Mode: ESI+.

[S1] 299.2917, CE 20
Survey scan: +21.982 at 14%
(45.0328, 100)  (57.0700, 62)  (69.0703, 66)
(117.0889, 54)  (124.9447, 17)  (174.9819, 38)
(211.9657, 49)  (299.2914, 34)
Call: Low-mass fragments fit 57.0700 C4H9+, 45.0328 C2H5O+. Retention time: 25.3 min.

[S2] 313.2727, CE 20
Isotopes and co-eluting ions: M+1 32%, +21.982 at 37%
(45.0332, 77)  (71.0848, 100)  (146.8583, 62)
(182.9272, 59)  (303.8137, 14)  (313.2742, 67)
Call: Best ion formula, uncertain: C19H37O3+. Retention time: 25.3 min.
Peak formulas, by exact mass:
- 45.0332 C2H5O+
- 71.0848 C5H11+
- 313.2742 C19H37O3+ (precursor)

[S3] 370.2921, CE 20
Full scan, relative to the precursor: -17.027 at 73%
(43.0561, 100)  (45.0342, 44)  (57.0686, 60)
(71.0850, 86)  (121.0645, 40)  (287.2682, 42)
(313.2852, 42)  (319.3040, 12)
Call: Low-mass fragments fit 121.0645 C8H9O+, 71.0850 C5H11+. Retention time: 25.3 min.

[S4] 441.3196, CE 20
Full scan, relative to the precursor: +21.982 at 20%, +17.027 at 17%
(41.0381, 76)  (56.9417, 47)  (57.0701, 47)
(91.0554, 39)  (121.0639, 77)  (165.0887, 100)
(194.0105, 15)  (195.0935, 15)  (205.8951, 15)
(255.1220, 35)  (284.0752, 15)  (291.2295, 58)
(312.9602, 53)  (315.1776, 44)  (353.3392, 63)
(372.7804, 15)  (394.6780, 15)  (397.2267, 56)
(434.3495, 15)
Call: Best ion formula, uncertain: C25H45O6+. Retention time: 25.3 min.

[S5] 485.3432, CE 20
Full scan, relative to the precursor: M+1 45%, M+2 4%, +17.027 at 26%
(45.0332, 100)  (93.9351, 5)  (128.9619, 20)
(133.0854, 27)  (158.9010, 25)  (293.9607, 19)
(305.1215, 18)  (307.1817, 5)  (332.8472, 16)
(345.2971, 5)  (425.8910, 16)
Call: Low-mass fragments fit 133.0854 C6H13O3+, 45.0332 C2H5O+. Possible markers: 133.0854 (polyethylene glycol unit). Retention time: 25.3 min.

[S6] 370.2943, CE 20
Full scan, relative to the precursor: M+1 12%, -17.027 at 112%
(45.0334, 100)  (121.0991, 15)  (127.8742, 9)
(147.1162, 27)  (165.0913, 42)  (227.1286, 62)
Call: Low-mass fragments fit 147.1162 C11H15+, 45.0334 C2H5O+. Retention time: 25.3 min.

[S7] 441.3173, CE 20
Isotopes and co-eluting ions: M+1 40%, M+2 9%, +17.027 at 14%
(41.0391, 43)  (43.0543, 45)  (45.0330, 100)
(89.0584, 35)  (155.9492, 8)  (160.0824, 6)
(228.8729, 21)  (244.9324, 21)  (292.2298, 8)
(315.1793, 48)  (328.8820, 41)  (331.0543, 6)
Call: Best ion formula, uncertain: C25H45O6+. A better scan would help confirm this. Retention time: 25.3 min.
Ranked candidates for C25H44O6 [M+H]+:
- CCCCCCCCCc1ccc(OCCOCCOCCOCCOCCO)cc1, p=29%
- CCCCCCCCCc1ccccc1OCCOCCOCCOCCOCCO, p=4%
- not listed, p=67%
Peak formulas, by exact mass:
- 41.0391 C3H5+
- 43.0543 C3H7+
- 45.0330 C2H5O+
- 315.1793 C16H27O6+

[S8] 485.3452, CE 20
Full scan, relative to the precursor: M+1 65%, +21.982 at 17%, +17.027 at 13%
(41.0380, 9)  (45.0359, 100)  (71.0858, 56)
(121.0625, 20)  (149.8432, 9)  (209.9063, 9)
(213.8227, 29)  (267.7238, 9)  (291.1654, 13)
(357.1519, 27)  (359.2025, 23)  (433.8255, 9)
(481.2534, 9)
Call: Low-mass fragments fit 71.0858 C5H11+, 41.0380 C3H5+. Retention time: 25.3 min.

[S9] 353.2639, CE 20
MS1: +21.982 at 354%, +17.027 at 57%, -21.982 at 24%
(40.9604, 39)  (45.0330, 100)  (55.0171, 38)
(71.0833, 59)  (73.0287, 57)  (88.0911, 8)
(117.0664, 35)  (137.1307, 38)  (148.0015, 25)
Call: Low-mass fragments fit 73.0287 C3H5O2+, 55.0171 C3H3O+, 45.0330 C2H5O+. Retention time: 25.3 min.

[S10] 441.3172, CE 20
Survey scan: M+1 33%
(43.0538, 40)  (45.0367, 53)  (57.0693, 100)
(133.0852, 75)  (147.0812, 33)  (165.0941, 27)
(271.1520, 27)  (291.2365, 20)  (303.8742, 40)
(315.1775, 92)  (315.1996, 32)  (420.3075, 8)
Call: Best ion formula, uncertain: C25H45O6+. A better scan would help confirm this. Retention time: 25.3 min.

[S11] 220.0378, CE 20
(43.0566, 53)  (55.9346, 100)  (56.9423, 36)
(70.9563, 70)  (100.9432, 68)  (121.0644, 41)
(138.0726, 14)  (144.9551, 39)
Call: Reads as inorganic or metal-containing ion. Retention time: 25.3 min.

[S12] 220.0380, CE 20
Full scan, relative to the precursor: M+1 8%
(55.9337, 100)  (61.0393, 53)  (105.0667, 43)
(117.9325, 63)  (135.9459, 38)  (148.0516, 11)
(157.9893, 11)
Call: Reads as inorganic or metal-containing ion. A better scan would help confirm this. Retention time: 25.3 min.

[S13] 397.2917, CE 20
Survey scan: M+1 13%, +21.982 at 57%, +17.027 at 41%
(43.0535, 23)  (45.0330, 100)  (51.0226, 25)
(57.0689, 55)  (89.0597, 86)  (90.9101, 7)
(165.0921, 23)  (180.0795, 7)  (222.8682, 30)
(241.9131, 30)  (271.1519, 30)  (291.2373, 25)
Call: Low-mass fragments fit 89.0597 C4H9O2+, 51.0226 C4H3+, 45.0330 C2H5O+, 43.0535 C3H7+. Possible markers: 89.0597 (polyethylene glycol unit). Retention time: 25.3 min.

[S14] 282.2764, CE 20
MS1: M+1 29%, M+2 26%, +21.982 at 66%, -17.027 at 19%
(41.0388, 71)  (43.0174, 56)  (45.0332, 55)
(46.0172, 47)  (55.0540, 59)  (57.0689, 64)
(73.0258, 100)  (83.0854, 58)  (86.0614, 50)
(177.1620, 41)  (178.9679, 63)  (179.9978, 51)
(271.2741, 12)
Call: Low-mass fragments fit 55.0540 C4H7+, 45.0332 C2H5O+, 43.0174 C2H3O+, 41.0388 C3H5+. Retention time: 25.3 min.

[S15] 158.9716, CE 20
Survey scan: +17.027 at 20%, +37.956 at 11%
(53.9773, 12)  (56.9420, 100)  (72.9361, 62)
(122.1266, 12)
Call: Reads as inorganic or metal-containing ion. A better scan would help confirm this. Retention time: 25.3 min.

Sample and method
Organism or sample type: Homo sapiens
Instrument: Bruker TIMS tof MS
Study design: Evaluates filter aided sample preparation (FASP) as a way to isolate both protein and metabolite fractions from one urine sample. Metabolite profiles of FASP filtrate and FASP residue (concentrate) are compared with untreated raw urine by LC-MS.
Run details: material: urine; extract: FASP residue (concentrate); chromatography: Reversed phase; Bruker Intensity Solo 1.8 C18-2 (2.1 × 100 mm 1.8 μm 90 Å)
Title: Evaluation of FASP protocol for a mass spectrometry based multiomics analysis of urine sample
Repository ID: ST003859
